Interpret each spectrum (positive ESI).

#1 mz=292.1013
94.032:7 98.058:13 107.017:9 108.081:10[C7H10N+] 111.008:14[C5H3O3+] 112.010:14 112.037:16 124.992:10 128.035:11[C5H6NO3+] 132.042:8 136.075:12[C8H10NO+] 138.020:28[C6H4NO3+] 140.007:6 141.023:8 144.077:13 146.059:10 150.018:24[C7H4NO3+] 150.055:8[C8H8NO2+] 152.055:10[C4H10NO5+] 153.059:10 156.029:13[C6H6NO4+] 164.069:28[C9H10NO2+] 168.067:19 170.056:6 182.087:16 183.083:12 187.126:10 188.066:9 190.948:7 192.065:100[C10H10NO3+] 193.064:34 210.075:38[C10H12NO4+] 211.079:16 212.044:7 228.084:23 246.099:7
Interpretation: Tentative composition C11H18NO8+. Class: Carboxylic acids and derivatives. Confidence 0.53. RT 2.9 min.

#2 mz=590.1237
97.029:12[C5H5O2+] 97.062:3 110.035:3 111.046:3 112.049:4 113.034:3 132.079:3 135.032:9 148.033:3 150.077:3 152.020:3 152.056:100 153.057:10 154.058:3 154.860:2 177.000:4 188.073:4 210.060:2 227.066:4 228.093:3 244.091:3 248.086:3 256.914:4 265.999:3 268.968:4 284.090:3 291.986:4 322.997:3 337.062:3 376.138:3 421.069:3 429.058:4 447.125:3 512.022:3 559.021:3 587.049:3
Interpretation: [M+H]+ of C19H24N7O13P; a weak lead is Nc1nc2c(ncn2C2OC(COP(=O)(O)OCC3OC(n4ccc(=O)[nH]c4=O)C(O)C3O)C(O)C2O)c(=O)[nH]1 or something close to it. Class: Purine nucleotides. Confidence 0.51. RT 2.9 min.
Possible structures for C19H24N7O13P [M+H]+ (probability): Nc1nc2c(ncn2C2OC(CO)C(OP(=O)(O)OCC3OC(n4ccc(=O)[nH]c4=O)C(O)C3O)C2O)c(=O)[nH]1 (0.10); N=c1nc(O)c2ncn(C3OC(COP(=O)(O)OC4C(O)C(CO)OC4n4ccc(O)nc4=O)C(O)C3O)c2[nH]1 (0.06); Nc1nc2c(ncn2C2OC(COP(=O)(O)OC3C(CO)OC(n4ccc(=O)[nH]c4=O)C3O)C(O)C2O)c(=O)[nH]1 (0.05); Nc1nc2c(ncn2C2OC(COP(=O)(O)OCC3OC(n4ccc(=O)[nH]c4=O)C(O)C3O)C(O)C2O)c(=O)[nH]1 (0.04); not listed (0.75)

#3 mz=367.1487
107.089:15 109.035:17 118.068:12 130.064:22 131.031:12 132.082:19[C9H10N+] 138.059:13 143.061:12[C9H7N2+] 144.079:48 146.060:84[C9H8NO+] 154.056:17 156.078:30 158.063:13 168.080:23[C12H10N+] 169.176:13 170.058:16[C8H10O4+•] 172.063:18[C10H8N2O+•] 183.092:22[C12H11N2+] 184.077:14 188.069:100[C11H10NO2+] 189.072:18 199.096:13[C10H15O4+] 200.052:16 202.082:12 202.086:19[C12H12NO2+] 207.095:12 210.095:17 218.066:25[C8H12NO6+] 220.084:13[C11H12N2O3+•] 222.090:14[C12H14O4+•] 229.098:30[C13H13N2O2+] 244.109:13[C15H16O3+•] 247.110:14 258.104:19 276.121:20[C15H18NO4+] 332.113:29[C17H18NO6+]
Interpretation: [M+H]+ of C17H22N2O7; a weak lead is 1-beta-D-Glucopyranosyl-L-tryptophan, NC(Cc1cn(C2OC(CO)C(O)C(O)C2O)c2ccccc12)C(=O)O or something close to it. Confidence 0.63. RT 3.0 min.
Possible structures for C17H22N2O7 [M+H]+ (probability): 1-beta-D-Glucopyranosyl-L-tryptophan, NC(Cc1cn(C2OC(CO)C(O)C(O)C2O)c2ccccc12)C(=O)O (0.45); not listed (0.55)

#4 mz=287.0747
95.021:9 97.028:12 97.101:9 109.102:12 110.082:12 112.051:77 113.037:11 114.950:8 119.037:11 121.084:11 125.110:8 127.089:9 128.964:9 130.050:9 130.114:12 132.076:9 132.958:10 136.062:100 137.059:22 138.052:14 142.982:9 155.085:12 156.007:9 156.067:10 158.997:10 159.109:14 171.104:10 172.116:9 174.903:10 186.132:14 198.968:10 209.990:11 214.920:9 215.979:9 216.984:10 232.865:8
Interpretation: Fragments with one fitting formula: 155.085 C12H11+, 130.050 C5H8NO3+, 97.101 C7H13+. RT 3.0 min.

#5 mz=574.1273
97.034:23 98.033:13 110.024:7[C5H4NO2+] 112.051:18[C4H6N3O+] 119.036:10 133.971:8 136.061:100 136.115:9 137.064:18 154.103:10 158.043:9 185.032:8 211.110:7 232.014:7 232.078:10 244.090:7 248.108:7 250.089:8 264.073:11 265.059:9 268.102:22 305.053:8 314.051:7 334.955:7 348.068:21 349.074:11 356.206:7 401.158:7[C18H21N6O5+] 440.142:9 444.091:9 446.106:9 450.164:7 452.698:7 462.114:8 554.854:7 572.037:9
Interpretation: Ion C19H25N7O12P+, likely [M+H]+ of C19H24N7O12P; structure open. Confidence 0.76. RT 3.1 min.
Possible structures for C19H24N7O12P [M+H]+ (probability): Nc1ncnc2c1ncn2C1OC(CO)C(OP(=O)(O)OCC2OC(n3ccc(=O)[nH]c3=O)C(O)C2O)C1O (0.22); Uridylyladenosine, Nc1ncnc2c1ncn2C1OC(COP(=O)(O)OC2C(CO)OC(n3ccc(=O)[nH]c3=O)C2O)C(O)C1O (0.14); Nc1ncnc2c1ncn2C1OC(CO)C(O)C1OP(=O)(O)OCC1OC(n2ccc(=O)[nH]c2=O)C(O)C1O (0.04); Nc1ncnc2c1ncn2C1OC(COP(=O)(O)OC2C(O)C(CO)OC2n2ccc(O)nc2=O)C(O)C1O (0.03); not listed (0.57)

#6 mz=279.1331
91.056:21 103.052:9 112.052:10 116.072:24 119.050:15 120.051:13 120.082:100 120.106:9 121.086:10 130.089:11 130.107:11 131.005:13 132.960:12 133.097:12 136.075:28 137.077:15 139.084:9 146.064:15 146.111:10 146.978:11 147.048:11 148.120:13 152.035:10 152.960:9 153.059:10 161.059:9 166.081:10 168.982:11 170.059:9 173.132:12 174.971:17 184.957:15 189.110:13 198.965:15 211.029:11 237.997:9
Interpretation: Tentative composition C14H19N2O4+. This spectrum alone may not be enough to confirm it. RT 3.4 min.

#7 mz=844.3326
129.102:27[C6H13N2O+] 144.063:10 147.083:12 155.113:14 186.070:12 223.049:9 258.146:15 271.063:11 289.186:13[C12H25N4O4+] 290.187:10 301.133:18 329.179:16 383.190:13 397.011:9 401.201:22 402.205:9 413.983:8 418.227:24 419.434:10[C28H55N2+] 436.229:10 454.261:13 472.233:33 488.132:10 539.021:9 561.288:92 561.490:9 562.285:45 563.292:14 609.541:8 657.299:17 675.328:9 746.351:100 747.360:32 747.463:8 748.359:12 844.323:13
Interpretation: The ion is C31H55N7O18P+. Confidence 0.92. RT 3.4 min.

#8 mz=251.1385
89.041:6 90.046:1 107.050:3 117.033:23[C8H5O+] 118.037:2 135.044:41[C8H7O2+ (*C=Cc1ccc(O)c(O)c1)] 136.049:4 145.029:28 146.032:2 163.039:100[C9H7O3+ caffeoyl acylium] 163.078:1 164.042:9 165.045:2 234.109:3
Interpretation: Likely Caffeoyl putrescin, NCCCCNC(=O)C=Cc1ccc(O)c(O)c1 (C13H18N2O3, [M+H]+). Class: Cinnamic acids and derivatives. Confidence 0.88. RT 3.4 min.
Possible structures for C13H18N2O3 [M+H]+ (probability): Caffeoyl putrescin, NCCCCNC(=O)C=Cc1ccc(O)c(O)c1 (0.88); not listed (0.12)

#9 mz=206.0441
77.034:4 91.054:5[C7H7+] 101.057:5 104.055:7 105.032:23 106.036:5 109.003:5 112.107:4 112.989:4 114.042:4 115.053:6[C9H7+] 117.051:5 118.067:15 120.080:5 130.063:9 131.827:4 132.046:39 132.083:4 133.021:7 133.046:6 135.043:4 143.075:7 144.078:17 146.058:11 148.082:4 150.080:4 151.056:4 159.092:12 160.039:44[C9H6NO2+] 160.072:5 161.045:12 171.059:4 174.128:5 178.049:100[C9H8NO3+] 180.044:4 188.040:7
Interpretation: The ion is C10H8NO4+. A better scan would help confirm this. Confidence 0.92. RT 3.5 min.
Possible structures for C10H7NO4 [M+H]+ (probability): xanthurenic acid, O=C(O)c1cc(O)c2cccc(O)c2n1 (0.09); 6-hydroxykynurenic acid, O=C(O)c1cc(=O)c2cc(O)ccc2[nH]1 (0.03); not listed (0.88)

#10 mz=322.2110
84.047:15 84.084:24 88.049:7 93.044:9 97.079:9 103.053:7[C8H7+] 109.079:6 110.072:39 117.029:6[C3H5N2O3+] 129.043:7 129.102:8[C6H13N2O+] 130.071:7 145.027:25 149.062:11 155.089:6 163.092:8 167.051:6 175.089:6 177.055:100[C10H9O3+] 177.098:9 178.058:14 181.059:7 186.122:8[C8H16N3O2+] 193.072:7 199.136:6 209.092:6[C10H13N2O3+] 216.109:6 219.083:12 226.098:8 234.111:50[C13H16NO3+] 235.113:12 262.160:6 283.137:8 286.700:8 296.192:9 298.189:6
Interpretation: Tentative composition C17H28N3O3+. Confidence 0.53. RT 3.5 min.
Possible structures for C17H27N3O3 [M+H]+ (probability): COc1cc(C=CC(=O)NCCCNCCCCN)ccc1O (in silico) (0.11); COc1cc(C=CC(=O)NCCCCNCCCN)ccc1O (0.04); not listed (0.85)

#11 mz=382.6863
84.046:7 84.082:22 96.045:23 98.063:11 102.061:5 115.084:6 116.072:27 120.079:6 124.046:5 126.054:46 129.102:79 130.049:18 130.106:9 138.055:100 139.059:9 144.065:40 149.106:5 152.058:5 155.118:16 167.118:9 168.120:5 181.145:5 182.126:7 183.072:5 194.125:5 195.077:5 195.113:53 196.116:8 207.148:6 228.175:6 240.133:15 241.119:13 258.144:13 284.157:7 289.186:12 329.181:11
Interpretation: Fragments with one fitting formula: 167.118 C9H15N2O+, 130.049 C5H8NO3+, 96.045 C5H6NO+. RT 3.5 min.

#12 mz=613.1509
97.030:31 98.031:3 112.052:1 115.038:2 119.037:2 130.050:1 135.030:1 136.062:100[C5H6N5+] 137.064:13 150.078:2 152.055:14[C4H10NO5+] 153.058:2 155.032:1 163.041:3 165.053:2 180.085:1 181.050:7 182.058:2 193.048:3 211.061:2 213.015:3 215.022:1 250.093:15 251.092:2 268.105:9 309.035:5 310.039:2 327.049:1 328.047:1 346.051:2 347.049:2 348.069:8 349.078:2 462.100:52 463.104:12 464.104:3
Interpretation: Ion C20H26N10O11P+, likely [M+H]+ of C20H25N10O11P; structure open. Class: Purine nucleotides. Confidence 0.98. RT 3.6 min.
Possible structures for C20H25N10O11P [M+H]+ (probability): Nc1nc2c(ncn2C2OC(CO)C(O)C2OP(=O)(O)OCC2OC(n3cnc4c(N)ncnc43)C(O)C2O)c(=O)[nH]1 (0.24); Nc1nc2c(ncn2C2OC(COP(=O)(O)OC3C(CO)OC(n4cnc5c(N)ncnc54)C3O)C(O)C2O)c(=O)[nH]1 (0.17); Nc1nc2c(ncn2C2OC(CO)C(OP(=O)(O)OCC3OC(n4cnc5c(N)ncnc54)C(O)C3O)C2O)c(=O)[nH]1 (0.07); Nc1nc2c(ncn2C2OC(COP(=O)(O)OCC3OC(n4cnc5c(N)ncnc54)C(O)C3O)C(O)C2O)c(=O)[nH]1 (0.03); not listed (0.49)

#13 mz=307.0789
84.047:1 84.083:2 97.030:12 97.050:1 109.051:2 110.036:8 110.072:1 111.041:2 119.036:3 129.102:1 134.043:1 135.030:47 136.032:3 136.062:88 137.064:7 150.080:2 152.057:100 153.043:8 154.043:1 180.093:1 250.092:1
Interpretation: Unassigned. RT 3.6 min.

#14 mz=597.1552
97.030:18 98.031:2 98.985:2 112.052:1 119.035:1 136.062:100[C5H6N5+] 137.063:7 152.055:1 181.051:2 193.045:1 195.001:2 213.014:2 232.081:2 250.092:11 251.094:2 268.103:23 269.106:2 309.034:2 327.047:2 330.059:9 331.059:2 348.069:14 349.072:1 444.087:2 462.101:22 463.104:5 464.101:2
Interpretation: [M+H]+ of C20H25N10O10P; a weak lead is Nc1ncnc2c1ncn2C1OC(COP(=O)(O)OC2C(CO)OC(n3cnc4c(N)ncnc43)C2O)C(O)C1O or something close to it. Class: Purine nucleotides. Confidence 0.53. RT 3.6 min.
Possible structures for C20H25N10O10P [M+H]+ (probability): Nc1ncnc2c1ncn2C1OC(COP(=O)(O)OC2C(CO)OC(n3cnc4c(N)ncnc43)C2O)C(O)C1O (0.28); Nc1ncnc2c1ncn2C1OC(COP(=O)(O)OC2C(O)C(CO)OC2n2cnc3c(N)ncnc32)C(O)C1O (0.18); Nc1ncnc2c1ncn2C1OC(COP(=O)(O)OCC2OC(n3cnc4c(N)ncnc43)C(O)C2O)C(O)C1O (0.03); Nc1ncnc2c1ncn2C1OC(CO)C(OP(=O)(O)OC2C(CO)OC(n3cnc4c(N)ncnc43)C2O)C1O (0.03); not listed (0.48)

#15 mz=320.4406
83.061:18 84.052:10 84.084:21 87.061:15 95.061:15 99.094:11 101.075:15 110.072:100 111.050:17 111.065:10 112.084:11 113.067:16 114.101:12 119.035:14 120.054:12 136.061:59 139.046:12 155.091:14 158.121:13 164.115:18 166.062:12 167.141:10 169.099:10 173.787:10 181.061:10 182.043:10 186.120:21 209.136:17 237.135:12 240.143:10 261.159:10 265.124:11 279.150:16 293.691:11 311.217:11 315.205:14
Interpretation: Fragments with one fitting formula: 95.061 C5H7N2+, 83.061 C4H7N2+. RT 3.6 min.

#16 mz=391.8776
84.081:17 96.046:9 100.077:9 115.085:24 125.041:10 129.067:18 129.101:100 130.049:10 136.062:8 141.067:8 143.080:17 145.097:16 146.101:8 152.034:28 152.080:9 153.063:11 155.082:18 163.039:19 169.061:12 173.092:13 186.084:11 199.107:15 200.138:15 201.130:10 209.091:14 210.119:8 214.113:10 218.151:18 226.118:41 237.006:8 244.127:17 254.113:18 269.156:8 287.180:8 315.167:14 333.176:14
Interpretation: Fragments with one fitting formula: 173.092 C7H13N2O3+, 145.097 C6H13N2O2+, 84.081 C5H10N+. Often a marker: 84.081 (lysine or pipecolate immonium); isomers are possible. RT 3.6 min.

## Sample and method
Organism: Solanum tuberosum
Instrument: maXis Impact
Preparation in this study: Potato samples processed by six cooking methods, extracted, 5 ul injected on C18 reversed-phase UHPLC, Bruker maXis Impact, positive-mode LC-MS/MS.
This injection: treatment: Microwaved; method: C18 reversed-phase, positive polarity, maXis Impact; flesh color: Red; strain: Mountain Rose; material: potato tuber
Title: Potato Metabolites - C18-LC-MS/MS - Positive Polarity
Keywords: Potato metabolites
